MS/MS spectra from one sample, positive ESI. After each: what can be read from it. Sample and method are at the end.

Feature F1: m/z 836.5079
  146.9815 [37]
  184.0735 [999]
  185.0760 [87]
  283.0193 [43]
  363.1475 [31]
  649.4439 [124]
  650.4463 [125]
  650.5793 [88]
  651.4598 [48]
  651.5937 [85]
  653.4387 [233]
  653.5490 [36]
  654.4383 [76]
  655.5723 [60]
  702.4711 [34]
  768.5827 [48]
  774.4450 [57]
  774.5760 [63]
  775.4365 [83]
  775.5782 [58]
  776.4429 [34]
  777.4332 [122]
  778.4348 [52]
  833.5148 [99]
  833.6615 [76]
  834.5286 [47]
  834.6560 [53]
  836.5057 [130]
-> Ion formula probably C45H75NO11P+. Retention 8.2 min.
Fragment ions: 836.5057 = C45H75NO11P+ (precursor); 777.4332 = C42H66O11P+ (C3H9N lost); 184.0735 = C5H15NO4P+

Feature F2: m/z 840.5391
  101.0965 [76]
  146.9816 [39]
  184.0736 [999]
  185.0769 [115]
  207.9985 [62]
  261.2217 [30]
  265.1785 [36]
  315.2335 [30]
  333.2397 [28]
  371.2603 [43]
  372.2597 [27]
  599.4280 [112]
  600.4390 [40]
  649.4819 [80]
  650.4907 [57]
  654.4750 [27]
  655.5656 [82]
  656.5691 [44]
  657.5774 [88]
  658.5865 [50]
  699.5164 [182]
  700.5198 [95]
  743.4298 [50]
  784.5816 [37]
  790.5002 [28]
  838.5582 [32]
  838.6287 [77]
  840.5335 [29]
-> Ion formula probably C45H79NO11P+. Retention 9.0 min.
Fragment ions: 840.5335 = C45H79NO11P+ (precursor); 655.5656 = C43H75O4+; 650.4907 = C38H69NO5P+; 649.4819 = C42H65O5+; 600.4390 = C33H63NO6P+; 184.0736 = C5H15NO4P+; 101.0965 = C6H13O+

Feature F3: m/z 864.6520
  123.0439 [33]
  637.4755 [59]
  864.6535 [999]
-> A weak lead: HexCer 42:2;O4, C48H91NO10, [M+Na]+. Another ion of the same compound would help confirm this. Retention 11.4 min.
Fragment ions: 864.6535 = C48H91NNaO10+ (precursor); 123.0439 = C7H7O2+

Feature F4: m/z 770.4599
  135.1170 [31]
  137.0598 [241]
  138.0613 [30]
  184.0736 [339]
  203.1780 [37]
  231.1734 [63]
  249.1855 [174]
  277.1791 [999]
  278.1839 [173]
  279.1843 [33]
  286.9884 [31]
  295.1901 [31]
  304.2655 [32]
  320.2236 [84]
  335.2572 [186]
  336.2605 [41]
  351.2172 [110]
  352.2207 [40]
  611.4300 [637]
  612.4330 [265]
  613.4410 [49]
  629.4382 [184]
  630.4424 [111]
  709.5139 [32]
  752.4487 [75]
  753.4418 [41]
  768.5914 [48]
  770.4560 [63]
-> Losses from the precursor: C2H8NO4P to 629.4382. By mass alone: 137.0598 C8H9O2+. No confident formula. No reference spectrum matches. Retention 7.8 min.

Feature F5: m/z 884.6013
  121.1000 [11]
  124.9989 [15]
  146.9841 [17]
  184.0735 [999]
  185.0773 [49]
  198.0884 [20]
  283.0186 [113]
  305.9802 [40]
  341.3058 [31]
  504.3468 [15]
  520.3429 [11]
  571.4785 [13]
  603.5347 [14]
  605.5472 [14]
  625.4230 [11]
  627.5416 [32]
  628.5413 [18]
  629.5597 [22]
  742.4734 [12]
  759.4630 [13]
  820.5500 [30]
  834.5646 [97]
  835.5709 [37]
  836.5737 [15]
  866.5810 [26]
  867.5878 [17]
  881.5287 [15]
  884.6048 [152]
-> Ion formula probably C48H87NO11P+. This spectrum alone may not be enough to confirm it. Retention 9.4 min.
Fragment ions: 884.6048 = C48H87NO11P+ (precursor); 834.5646 = C47H81NO9P+ (CH6O2 lost); 184.0735 = C5H15NO4P+

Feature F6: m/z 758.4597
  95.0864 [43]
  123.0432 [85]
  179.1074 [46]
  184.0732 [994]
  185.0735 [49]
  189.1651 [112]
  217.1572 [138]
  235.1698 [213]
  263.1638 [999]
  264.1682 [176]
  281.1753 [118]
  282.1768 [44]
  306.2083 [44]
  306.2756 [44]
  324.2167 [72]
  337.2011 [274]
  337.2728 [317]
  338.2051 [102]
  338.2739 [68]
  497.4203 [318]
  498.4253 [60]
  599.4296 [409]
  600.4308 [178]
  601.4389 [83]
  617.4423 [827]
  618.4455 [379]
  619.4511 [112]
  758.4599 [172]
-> Ion formula probably C39H69NO11P+. Class: Glycerophospholipids. Retention 7.9 min.
Fragment ions: 758.4599 = C39H69NO11P+ (precursor); 617.4423 = C37H61O7+; 601.4389 = C37H62O4P+; 497.4203 = C30H57O5+; 337.2728 = C21H37O3+; 337.2011 = C19H29O5+; 324.2167 = C18H30NO4+; 281.1753 = C16H25O4+; 263.1638 = C16H23O3+; 235.1698 = C15H23O2+; 184.0732 = C5H15NO4P+; 179.1074 = C11H15O2+; 123.0432 = C7H7O2+; 95.0864 = C7H11+

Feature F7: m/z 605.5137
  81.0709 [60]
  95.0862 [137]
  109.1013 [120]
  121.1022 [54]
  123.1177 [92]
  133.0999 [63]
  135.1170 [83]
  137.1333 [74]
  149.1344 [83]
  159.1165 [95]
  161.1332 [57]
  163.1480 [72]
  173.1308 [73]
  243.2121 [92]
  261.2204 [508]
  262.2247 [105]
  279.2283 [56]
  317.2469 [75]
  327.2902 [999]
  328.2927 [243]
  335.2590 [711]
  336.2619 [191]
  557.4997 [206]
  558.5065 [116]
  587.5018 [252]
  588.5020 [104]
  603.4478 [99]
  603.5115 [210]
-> The ion is C38H69O5+. Retention 10.4 min.

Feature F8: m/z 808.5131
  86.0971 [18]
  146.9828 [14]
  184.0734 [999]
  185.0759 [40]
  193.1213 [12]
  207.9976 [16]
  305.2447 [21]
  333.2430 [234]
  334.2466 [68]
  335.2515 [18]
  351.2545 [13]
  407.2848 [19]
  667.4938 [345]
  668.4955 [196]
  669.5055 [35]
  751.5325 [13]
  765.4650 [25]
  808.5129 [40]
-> Ion formula probably C44H75NO10P+. Class: Glycerophospholipids. Retention 8.6 min.
Fragment ions: 808.5129 = C44H75NO10P+ (precursor); 667.4938 = C42H67O6+; 333.2430 = C21H33O3+; 184.0734 = C5H15NO4P+

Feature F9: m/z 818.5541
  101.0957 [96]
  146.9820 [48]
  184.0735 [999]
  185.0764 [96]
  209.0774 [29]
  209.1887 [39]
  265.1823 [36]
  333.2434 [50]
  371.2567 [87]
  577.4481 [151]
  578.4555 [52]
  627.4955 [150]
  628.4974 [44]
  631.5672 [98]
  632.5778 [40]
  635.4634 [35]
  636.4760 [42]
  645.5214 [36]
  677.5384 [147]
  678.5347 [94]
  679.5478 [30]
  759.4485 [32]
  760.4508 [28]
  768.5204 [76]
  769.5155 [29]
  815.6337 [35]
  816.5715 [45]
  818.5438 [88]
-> Ion formula probably C43H81NO11P+. Retention 9.6 min.
Fragment ions: 818.5438 = C43H81NO11P+ (precursor); 636.4760 = C37H67NO5P+; 631.5672 = C41H75O4+; 578.4555 = C31H65NO6P+; 371.2567 = C24H35O3+; 184.0735 = C5H15NO4P+; 101.0957 = C6H13O+

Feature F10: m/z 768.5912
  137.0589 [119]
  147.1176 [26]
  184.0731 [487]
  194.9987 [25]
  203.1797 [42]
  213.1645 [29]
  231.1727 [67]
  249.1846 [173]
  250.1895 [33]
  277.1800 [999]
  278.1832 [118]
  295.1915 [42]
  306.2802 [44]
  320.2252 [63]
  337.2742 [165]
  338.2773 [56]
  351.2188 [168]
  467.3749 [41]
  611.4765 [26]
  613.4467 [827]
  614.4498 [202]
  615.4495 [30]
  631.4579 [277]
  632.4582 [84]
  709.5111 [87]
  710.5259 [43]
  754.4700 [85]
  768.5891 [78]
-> Ion formula probably C44H83NO7P+. Retention 8.1 min.
Fragment ions: 768.5891 = C44H83NO7P+ (precursor); 613.4467 = C34H64NO6P+•; 351.2188 = C23H29NO2+•; 337.2742 = C21H37O3+; 277.1800 = C17H25O3+; 249.1846 = C16H25O2+; 203.1797 = C15H23+; 184.0731 = C5H15NO4P+; 137.0589 = C8H9O2+

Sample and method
Source given for the study: food metagenome
Mass spectrometer: maXis
Preparation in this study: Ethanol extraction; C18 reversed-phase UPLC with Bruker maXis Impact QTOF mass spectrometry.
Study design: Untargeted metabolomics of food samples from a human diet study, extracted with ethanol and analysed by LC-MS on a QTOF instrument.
Method: C18 RP-UPLC, Bruker maXis Impact QTOF
Extract: ethanol
Material: food
Title: ONR - Human Diet - QTOF
